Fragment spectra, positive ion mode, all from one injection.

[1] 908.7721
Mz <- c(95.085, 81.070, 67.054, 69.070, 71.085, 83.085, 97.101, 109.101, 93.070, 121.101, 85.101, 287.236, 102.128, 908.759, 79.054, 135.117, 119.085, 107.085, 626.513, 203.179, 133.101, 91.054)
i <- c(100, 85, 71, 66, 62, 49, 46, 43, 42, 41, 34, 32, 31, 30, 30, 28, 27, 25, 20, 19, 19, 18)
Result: Best ion formula, uncertain: C57H104NaO6+. Collision energy 27.5.

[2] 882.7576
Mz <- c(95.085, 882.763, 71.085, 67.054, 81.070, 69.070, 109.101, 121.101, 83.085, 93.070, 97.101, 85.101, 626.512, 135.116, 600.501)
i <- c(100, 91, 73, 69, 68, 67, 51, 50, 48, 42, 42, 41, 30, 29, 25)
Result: By mass alone: 135.116 C10H15+, 121.101 C9H13+, 109.101 C8H13+, 97.101 C7H13+, 95.085 C7H11+, 93.070 C7H9+, 85.101 C6H13+, 83.085 C6H11+, 81.070 C6H9+, 71.085 C5H11+, 69.070 C5H9+, 67.054 C5H7+. No confident formula. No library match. Collision energy 27.5.

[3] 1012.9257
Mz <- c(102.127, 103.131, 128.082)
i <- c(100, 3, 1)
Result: Best ion formula, uncertain: C65H122NO6+. (p = 0.78). Collision energy 27.5.

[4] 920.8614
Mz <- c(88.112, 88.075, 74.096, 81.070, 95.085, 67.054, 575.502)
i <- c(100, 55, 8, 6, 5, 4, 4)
ion <- c(NA, NA, NA, "C6H9+", "C7H11+", NA, NA)
Result: Best ion formula, uncertain: C58H114NO6+. (p = 0.85). Collision energy 27.5.

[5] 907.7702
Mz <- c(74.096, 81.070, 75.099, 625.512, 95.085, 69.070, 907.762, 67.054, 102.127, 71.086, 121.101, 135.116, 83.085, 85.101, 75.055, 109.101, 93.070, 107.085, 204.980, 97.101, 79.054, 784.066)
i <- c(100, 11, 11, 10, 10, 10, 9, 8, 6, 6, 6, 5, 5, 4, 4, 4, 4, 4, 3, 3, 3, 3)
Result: The ion is C57H104NaO6+. Much of the strong signal is not assigned to this ion. Collision energy 27.5.

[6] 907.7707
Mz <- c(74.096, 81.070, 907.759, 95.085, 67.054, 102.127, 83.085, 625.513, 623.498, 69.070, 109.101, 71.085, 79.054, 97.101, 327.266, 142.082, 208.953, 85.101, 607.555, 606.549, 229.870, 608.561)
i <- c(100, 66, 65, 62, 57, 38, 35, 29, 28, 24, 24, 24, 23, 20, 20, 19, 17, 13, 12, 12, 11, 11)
ion <- c(NA, "C6H9+", NA, "C7H11+", "C5H7+", NA, "C6H11+", NA, "C39H68NaO4+", "C5H9+", "C8H13+", "C5H11+", "C6H7+", "C7H13+", NA, NA, NA, "C6H13+", NA, NA, NA, NA)
Result: Best ion formula, uncertain: C57H104NaO6+. (p = 0.78). Collision energy 27.5.

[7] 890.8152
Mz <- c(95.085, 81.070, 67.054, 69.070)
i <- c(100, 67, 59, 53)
ion <- c("C7H11+", "C6H9+", "C5H7+", "C5H9+")
Result: Best ion formula, uncertain: C56H108NO6+. Collision energy 27.5.

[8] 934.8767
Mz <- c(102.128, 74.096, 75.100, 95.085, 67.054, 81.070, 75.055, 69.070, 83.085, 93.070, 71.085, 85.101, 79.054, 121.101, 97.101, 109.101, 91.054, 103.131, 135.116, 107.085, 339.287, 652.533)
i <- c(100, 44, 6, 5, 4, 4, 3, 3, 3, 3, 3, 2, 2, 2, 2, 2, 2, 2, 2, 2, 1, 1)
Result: By mass alone: 102.128 C6H16N+, 74.096 C4H12N+. No confident formula. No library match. Collision energy 27.5.

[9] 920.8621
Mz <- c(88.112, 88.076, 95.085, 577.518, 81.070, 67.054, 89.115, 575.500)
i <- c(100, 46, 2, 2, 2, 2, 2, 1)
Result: Best ion formula, uncertain: C58H114NO6+. Likely class: Glycerolipids. (p = 0.85). Collision energy 27.5.

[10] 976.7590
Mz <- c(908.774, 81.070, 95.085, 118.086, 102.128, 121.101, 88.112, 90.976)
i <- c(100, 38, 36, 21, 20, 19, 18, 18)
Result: By mass alone: 121.101 C9H13+, 118.086 C5H12NO2+, 102.128 C6H16N+, 95.085 C7H11+, 88.112 C5H14N+, 81.070 C6H9+. No confident formula. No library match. Collision energy 27.5.

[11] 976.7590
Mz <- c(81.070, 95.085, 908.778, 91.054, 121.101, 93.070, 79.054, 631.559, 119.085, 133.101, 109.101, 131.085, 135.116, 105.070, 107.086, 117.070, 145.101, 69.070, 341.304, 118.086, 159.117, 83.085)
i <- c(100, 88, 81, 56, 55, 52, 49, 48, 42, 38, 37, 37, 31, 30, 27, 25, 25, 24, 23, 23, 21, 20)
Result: By mass alone: 159.117 C12H15+, 145.101 C11H13+, 135.116 C10H15+, 133.101 C10H13+, 131.085 C10H11+, 121.101 C9H13+, 119.085 C9H11+, 118.086 C5H12NO2+, 109.101 C8H13+, 107.086 C8H11+, 105.070 C8H9+, 95.085 C7H11+, 93.070 C7H9+, 91.054 C7H7+, 83.085 C6H11+, 81.070 C6H9+, 79.054 C6H7+, 69.070 C5H9+. Commonly read as 91.054 (benzyl or tropylium), though other structures fit. No confident formula. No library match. Collision energy 27.5.

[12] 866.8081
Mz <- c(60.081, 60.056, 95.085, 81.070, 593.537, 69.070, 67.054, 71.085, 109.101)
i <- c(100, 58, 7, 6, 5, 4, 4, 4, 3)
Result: By mass alone: 95.085 C7H11+, 81.070 C6H9+, 60.081 C3H10N+. No confident formula. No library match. Collision energy 27.5.

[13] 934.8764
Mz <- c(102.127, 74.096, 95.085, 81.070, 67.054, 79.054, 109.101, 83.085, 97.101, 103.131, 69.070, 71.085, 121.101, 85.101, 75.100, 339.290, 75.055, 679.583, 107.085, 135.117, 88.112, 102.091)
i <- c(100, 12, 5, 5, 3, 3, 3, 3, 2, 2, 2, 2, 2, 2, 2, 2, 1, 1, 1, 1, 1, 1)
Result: By mass alone: 102.127 C6H16N+, 74.096 C4H12N+. No confident formula. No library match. Collision energy 27.5.

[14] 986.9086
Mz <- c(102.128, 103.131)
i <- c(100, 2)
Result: Best ion formula, uncertain: C63H120NO6+. (p = 0.83). Collision energy 27.5.

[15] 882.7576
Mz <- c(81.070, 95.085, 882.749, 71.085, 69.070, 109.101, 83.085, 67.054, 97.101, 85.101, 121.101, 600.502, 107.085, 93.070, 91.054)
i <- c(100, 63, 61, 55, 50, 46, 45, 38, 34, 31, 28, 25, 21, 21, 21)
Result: By mass alone: 121.101 C9H13+, 109.101 C8H13+, 107.085 C8H11+, 97.101 C7H13+, 95.085 C7H11+, 93.070 C7H9+, 91.054 C7H7+, 85.101 C6H13+, 83.085 C6H11+, 81.070 C6H9+, 71.085 C5H11+, 69.070 C5H9+, 67.054 C5H7+. Commonly read as 91.054 (benzyl or tropylium), though other structures fit. No confident formula. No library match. Collision energy 27.5.
